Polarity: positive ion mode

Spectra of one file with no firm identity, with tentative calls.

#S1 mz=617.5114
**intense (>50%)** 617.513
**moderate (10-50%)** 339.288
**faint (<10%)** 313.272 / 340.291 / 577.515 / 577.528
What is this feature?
Ion C37H70NaO5+, likely [M+Na]+ of C37H70O5; structure open. Class: Glycerolipids.
Peak formulas, by exact mass: m/z 617.513 precursor | m/z 313.272 C19H37O3+

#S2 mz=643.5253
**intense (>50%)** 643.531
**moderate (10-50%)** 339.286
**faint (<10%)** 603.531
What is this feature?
Ion C39H72NaO5+, likely [M+Na]+ of C39H72O5; structure open. Class: Glycerolipids.
Peak formulas, by exact mass: m/z 643.531 precursor | m/z 339.286 C19H40NaO3+

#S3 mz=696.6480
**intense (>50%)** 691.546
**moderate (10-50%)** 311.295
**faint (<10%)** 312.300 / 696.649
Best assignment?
Best ion formula, uncertain: C43H86NO5+. Some main peaks are unassigned, so the spectrum may be mixed.

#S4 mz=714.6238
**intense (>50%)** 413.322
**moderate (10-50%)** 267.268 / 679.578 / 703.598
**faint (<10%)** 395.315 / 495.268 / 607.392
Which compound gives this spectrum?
Best ion formula, uncertain: C42H84NO7+. Some main peaks are unassigned, so the spectrum may be mixed.

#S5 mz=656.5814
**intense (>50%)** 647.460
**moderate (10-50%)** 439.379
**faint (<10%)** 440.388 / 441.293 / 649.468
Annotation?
Best ion formula, uncertain: C39H78NO6+. Some main peaks are unassigned, so the spectrum may be mixed.

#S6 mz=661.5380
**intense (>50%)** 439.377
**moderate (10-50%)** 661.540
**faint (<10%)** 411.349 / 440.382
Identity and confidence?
Best ion formula, uncertain: C39H74NaO6+.
Peak formulas, by exact mass: m/z 661.540 precursor | m/z 411.349 C25H47O4+

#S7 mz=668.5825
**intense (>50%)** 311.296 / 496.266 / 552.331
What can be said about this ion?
Best ion formula, uncertain: C40H78NO6+. Some main peaks are unassigned, so the spectrum may be mixed.

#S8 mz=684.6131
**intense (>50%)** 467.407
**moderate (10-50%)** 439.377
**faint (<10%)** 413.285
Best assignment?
Ion C41H82NO6+, likely [M+NH4]+ of C41H78O6; structure open. Class: Glycerolipids.
Peak formulas, by exact mass: m/z 467.407 C29H55O4+ | m/z 439.377 C27H51O4+

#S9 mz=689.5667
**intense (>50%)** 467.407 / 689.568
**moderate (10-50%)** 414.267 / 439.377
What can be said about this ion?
Best ion formula, uncertain: C41H78NaO6+.

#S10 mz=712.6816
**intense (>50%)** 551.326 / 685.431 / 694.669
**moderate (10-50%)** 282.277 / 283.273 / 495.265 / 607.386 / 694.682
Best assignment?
A weak lead: Cer 44:0;O4, C44H89NO5, [M+H]+. Some main peaks are unassigned, so the spectrum may be mixed.

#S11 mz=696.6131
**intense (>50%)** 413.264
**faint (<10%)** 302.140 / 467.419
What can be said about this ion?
Best ion formula, uncertain: C42H82NO6+. Some main peaks are unassigned, so the spectrum may be mixed.

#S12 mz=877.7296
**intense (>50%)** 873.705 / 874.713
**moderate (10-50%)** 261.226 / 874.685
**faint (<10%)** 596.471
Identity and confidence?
Best ion formula, uncertain: C57H97O6+. Some main peaks are unassigned, so the spectrum may be mixed.

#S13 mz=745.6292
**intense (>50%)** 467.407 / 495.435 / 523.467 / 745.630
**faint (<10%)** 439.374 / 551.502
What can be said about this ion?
Best ion formula, uncertain: C45H86NaO6+.
Peak formulas, by exact mass: m/z 745.630 precursor | m/z 523.467 C31H64NaO4+ | m/z 439.374 C25H52NaO4+

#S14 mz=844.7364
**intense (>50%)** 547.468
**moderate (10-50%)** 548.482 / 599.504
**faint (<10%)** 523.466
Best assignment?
Composition C53H98NO6+; not identified further.

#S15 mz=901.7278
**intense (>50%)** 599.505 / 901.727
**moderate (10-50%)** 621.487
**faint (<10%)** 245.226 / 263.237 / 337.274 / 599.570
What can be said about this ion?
Best ion formula, uncertain: C57H98NaO6+.
Peak formulas, by exact mass: m/z 901.727 precursor | m/z 599.505 C39H67O4+ | m/z 263.237 C18H31O+

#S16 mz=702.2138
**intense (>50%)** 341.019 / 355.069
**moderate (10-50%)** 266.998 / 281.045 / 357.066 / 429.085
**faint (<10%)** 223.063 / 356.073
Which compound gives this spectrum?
Reads as siloxane background ion.

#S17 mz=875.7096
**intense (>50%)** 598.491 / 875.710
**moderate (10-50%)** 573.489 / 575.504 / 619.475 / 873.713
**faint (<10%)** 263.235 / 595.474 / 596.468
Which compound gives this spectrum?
Ion C55H96NaO6+, likely [M+Na]+ of C55H96O6; structure open.
Peak formulas, by exact mass: m/z 875.710 precursor | m/z 598.491 C37H67NaO4+• | m/z 595.474 C39H63O4+ | m/z 573.489 C37H65O4+

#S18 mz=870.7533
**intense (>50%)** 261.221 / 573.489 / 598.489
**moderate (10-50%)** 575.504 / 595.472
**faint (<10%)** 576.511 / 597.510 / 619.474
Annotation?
Composition C55H100NO6+; not identified further. Class: Glycerolipids.
Peak formulas, by exact mass: m/z 575.504 C37H67O4+ | m/z 573.489 C37H65O4+ | m/z 261.221 C18H29O+

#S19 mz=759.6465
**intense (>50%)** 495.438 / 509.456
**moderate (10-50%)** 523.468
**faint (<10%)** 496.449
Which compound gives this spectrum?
Best ion formula, uncertain: C46H88NaO6+.
Peak formulas, by exact mass: m/z 523.468 C31H64NaO4+ | m/z 495.438 C29H60NaO4+

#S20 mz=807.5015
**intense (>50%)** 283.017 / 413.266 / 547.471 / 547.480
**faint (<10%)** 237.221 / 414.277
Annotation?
Ion C41H76O13P+, likely [M+H]+ of C41H75O13P; structure open. Class: Glycerophospholipids.
Peak formulas, by exact mass: m/z 547.471 C35H63O4+ | m/z 413.266 C19H42O7P+ | m/z 283.017 C15H8O4P+

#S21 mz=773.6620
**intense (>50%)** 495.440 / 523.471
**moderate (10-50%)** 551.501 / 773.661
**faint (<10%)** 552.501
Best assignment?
Ion C47H90NaO6+, likely [M+Na]+ of C47H90O6; structure open. Class: Glycerolipids.

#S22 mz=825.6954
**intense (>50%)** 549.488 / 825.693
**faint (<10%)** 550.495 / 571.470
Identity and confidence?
Ion C53H93O6+, likely [M+H]+ of C53H92O6; structure open. Class: Glycerolipids.
Peak formulas, by exact mass: m/z 825.693 precursor | m/z 549.488 C35H65O4+

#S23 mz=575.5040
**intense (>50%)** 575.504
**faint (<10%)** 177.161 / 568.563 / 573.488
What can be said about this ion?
Best ion formula, uncertain: C37H67O4+.

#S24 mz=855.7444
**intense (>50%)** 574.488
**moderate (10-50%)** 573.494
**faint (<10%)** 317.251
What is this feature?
Best ion formula, uncertain: C55H99O6+. Some main peaks are unassigned, so the spectrum may be mixed.

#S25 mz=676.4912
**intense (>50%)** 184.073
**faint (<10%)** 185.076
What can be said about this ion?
Ion C36H71NO8P+, likely [M+H]+ of C36H70NO8P; structure open. Class: Glycerophospholipids.
Peak formulas, by exact mass: m/z 184.073 C5H15NO4P+

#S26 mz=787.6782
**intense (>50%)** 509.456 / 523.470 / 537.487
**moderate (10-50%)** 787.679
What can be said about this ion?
Best ion formula, uncertain: C48H92NaO6+.

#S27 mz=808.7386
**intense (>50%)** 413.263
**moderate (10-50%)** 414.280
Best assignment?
Best ion formula, uncertain: C50H98NO6+. Some main peaks are unassigned, so the spectrum may be mixed.

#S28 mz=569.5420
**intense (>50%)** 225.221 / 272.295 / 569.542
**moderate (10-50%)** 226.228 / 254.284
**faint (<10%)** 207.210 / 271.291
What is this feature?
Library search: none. Candidate ion formulas, none certain: C38H69N2O+ 0.62. The first would be C38H68N2O as [M+H]+. If C38H69N2O+: assigned ions: 272.295 C17H38NO+, 254.284 C17H36N+, 225.221 C15H29O+, 207.210 C15H27+.

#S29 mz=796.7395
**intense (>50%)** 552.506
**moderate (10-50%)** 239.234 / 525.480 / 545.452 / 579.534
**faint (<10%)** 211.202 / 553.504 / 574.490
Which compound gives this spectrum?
Best ion formula, uncertain: C49H98NO6+.

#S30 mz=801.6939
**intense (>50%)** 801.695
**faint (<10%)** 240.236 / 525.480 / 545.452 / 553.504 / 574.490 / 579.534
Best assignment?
Best ion formula, uncertain: C49H94NaO6+.
